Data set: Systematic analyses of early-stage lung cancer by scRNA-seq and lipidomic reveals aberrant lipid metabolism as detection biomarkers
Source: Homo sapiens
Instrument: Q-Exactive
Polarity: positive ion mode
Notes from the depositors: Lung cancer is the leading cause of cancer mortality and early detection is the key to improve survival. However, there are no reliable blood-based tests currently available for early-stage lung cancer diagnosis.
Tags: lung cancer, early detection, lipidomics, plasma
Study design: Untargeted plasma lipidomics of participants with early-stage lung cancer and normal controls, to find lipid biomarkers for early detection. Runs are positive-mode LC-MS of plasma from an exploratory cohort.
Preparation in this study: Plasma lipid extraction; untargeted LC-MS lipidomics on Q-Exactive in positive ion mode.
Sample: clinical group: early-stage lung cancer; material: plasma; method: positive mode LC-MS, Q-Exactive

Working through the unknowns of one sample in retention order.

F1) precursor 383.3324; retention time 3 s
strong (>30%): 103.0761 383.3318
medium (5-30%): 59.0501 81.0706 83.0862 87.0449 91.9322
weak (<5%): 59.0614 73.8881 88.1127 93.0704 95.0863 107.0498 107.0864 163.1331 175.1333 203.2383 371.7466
Best ion formula, uncertain: C27H43O+. This spectrum alone may not be enough to confirm it.

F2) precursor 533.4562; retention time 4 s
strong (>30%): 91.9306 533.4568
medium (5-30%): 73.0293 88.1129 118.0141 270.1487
Composition C32H62NaO4+; not identified further. Another ion of the same compound would help confirm this.

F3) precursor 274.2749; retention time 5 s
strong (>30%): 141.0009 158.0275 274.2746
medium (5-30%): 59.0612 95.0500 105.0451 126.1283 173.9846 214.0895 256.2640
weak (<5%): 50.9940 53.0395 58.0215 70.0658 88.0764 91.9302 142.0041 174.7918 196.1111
Neutral losses: H2O to 256.2640. Composition C16H36NO2+; not identified further.
